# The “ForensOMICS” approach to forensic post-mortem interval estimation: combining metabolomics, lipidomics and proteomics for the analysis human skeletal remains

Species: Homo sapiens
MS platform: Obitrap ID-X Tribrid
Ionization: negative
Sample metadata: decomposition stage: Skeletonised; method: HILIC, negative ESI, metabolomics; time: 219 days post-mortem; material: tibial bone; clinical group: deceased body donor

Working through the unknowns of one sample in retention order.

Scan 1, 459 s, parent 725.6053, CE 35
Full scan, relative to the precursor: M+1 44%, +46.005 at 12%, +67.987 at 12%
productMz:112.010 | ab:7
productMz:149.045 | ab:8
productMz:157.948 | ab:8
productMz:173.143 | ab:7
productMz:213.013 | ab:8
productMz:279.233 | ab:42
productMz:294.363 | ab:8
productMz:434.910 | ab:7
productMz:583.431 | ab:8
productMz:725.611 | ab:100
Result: Candidate ion formulas, none certain: C42H81N2O7- (score 0.31, explains 63%).

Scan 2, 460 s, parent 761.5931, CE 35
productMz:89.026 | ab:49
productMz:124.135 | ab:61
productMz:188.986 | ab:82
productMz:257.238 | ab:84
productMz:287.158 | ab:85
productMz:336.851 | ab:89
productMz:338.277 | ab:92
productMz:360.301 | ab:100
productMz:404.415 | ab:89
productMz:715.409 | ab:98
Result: Ion formula C46H81O8-; adduct and structure open. A better scan would help confirm this. Some main peaks are unassigned, so the spectrum may be mixed.

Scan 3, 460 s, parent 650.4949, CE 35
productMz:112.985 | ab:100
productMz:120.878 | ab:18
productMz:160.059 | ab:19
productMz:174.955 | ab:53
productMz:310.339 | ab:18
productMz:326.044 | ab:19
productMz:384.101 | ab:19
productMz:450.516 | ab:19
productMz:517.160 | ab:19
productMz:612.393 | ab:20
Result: Ion formula C36H69NNaO7-; adduct and structure open. Another ion of the same compound would help confirm this. The spectrum may be mixed.

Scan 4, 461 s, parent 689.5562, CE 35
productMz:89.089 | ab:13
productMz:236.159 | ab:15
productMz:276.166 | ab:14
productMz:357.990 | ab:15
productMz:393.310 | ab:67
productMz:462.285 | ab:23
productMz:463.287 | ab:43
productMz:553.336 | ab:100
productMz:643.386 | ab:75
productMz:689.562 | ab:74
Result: Best ion formula, uncertain: C38H78N2O6P-. A better scan would help confirm this. Some main peaks are unassigned, so the spectrum may be mixed. The spectrum may be mixed.

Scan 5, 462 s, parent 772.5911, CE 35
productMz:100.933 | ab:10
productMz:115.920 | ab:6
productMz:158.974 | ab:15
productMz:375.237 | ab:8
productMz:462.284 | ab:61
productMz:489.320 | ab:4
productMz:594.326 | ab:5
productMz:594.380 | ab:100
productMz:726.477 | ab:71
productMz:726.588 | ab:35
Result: Ion formula C43H82NO10-; adduct and structure open. Some main peaks are unassigned, so the spectrum may be mixed. The spectrum may be mixed.

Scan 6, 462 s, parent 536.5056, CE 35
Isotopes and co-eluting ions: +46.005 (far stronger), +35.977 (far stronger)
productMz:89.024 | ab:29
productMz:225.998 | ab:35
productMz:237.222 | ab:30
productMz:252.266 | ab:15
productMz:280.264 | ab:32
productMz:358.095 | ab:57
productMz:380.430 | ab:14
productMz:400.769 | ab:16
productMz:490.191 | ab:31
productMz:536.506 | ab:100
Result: Ion formula C34H66NO3-; adduct and structure open.

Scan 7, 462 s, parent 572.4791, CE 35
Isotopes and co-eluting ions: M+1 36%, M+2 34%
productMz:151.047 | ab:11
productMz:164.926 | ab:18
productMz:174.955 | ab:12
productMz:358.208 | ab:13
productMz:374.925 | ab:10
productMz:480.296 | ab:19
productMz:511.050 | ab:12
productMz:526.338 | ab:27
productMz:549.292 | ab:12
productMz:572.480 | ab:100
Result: Ion formula C34H67ClNO3-; adduct and structure open. Another ion of the same compound would help confirm this. Some main peaks are unassigned, so the spectrum may be mixed.

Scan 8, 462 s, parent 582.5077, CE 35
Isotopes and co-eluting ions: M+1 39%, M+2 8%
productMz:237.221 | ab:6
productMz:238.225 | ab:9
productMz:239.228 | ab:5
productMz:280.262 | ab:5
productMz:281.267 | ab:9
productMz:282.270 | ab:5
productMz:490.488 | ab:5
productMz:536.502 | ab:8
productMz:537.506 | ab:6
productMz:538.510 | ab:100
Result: Best ion formula, uncertain: C35H68NO5-.

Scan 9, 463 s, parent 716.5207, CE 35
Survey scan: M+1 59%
productMz:139.034 | ab:10
productMz:158.182 | ab:9
productMz:253.217 | ab:17 | annotation:C16H29O2-
productMz:255.233 | ab:64 | annotation:C16H31O2-
productMz:281.249 | ab:100 | annotation:C18H33O2-
productMz:425.669 | ab:10
productMz:501.691 | ab:11
productMz:512.314 | ab:11
productMz:627.746 | ab:11
productMz:716.527 | ab:88 | annotation:C39H75NO8P- (precursor)
Result: A weak lead: PE 34:1, C39H76NO8P, [M-H]-. Estimated probability 0.52.

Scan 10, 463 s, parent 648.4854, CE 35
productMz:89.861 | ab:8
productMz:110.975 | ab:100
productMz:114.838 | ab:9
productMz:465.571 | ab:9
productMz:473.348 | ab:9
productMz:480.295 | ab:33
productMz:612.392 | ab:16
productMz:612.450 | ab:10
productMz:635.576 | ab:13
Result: Candidate ion formulas, none certain: C35H70NO7S- (score 0.23, explains 49%). The spectrum may be mixed.

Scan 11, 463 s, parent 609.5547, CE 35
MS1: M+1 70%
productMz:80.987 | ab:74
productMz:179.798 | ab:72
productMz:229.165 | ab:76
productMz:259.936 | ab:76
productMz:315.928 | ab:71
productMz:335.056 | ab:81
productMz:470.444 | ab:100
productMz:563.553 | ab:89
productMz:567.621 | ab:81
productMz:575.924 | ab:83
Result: Likely inorganic or metal-containing ion. Estimated probability 0.65.

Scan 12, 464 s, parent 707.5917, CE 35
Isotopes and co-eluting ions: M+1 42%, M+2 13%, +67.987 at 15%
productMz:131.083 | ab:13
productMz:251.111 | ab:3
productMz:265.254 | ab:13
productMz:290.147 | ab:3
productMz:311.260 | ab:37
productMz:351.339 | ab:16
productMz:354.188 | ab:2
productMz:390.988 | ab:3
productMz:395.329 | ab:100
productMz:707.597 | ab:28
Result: Candidate ion formulas, none certain: C42H79N2O6- (score 0.20, explains 83%).

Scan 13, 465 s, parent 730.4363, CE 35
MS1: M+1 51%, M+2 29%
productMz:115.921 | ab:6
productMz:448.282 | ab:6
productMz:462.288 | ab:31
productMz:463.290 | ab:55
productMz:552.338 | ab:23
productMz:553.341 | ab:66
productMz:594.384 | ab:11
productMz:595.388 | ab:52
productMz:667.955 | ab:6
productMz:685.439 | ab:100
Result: Candidate ion formulas, none certain: C37H64NO13- (score 0.50, explains 75%).

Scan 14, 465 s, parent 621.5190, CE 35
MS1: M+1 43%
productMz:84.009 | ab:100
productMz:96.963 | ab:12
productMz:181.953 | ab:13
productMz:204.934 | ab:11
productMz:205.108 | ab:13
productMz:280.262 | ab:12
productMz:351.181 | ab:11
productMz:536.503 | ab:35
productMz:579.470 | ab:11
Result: Candidate ion formulas, none certain: C37H69N2O5- (score 0.47, explains 66%). Losses from the precursor: C3H6 to 579.470.

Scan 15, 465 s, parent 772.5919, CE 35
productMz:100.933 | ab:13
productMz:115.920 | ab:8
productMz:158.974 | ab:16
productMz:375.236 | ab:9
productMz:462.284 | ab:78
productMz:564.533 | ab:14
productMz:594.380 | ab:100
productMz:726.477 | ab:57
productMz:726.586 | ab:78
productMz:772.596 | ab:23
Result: Ion formula C43H82NO10-; adduct and structure open. The spectrum may be mixed.
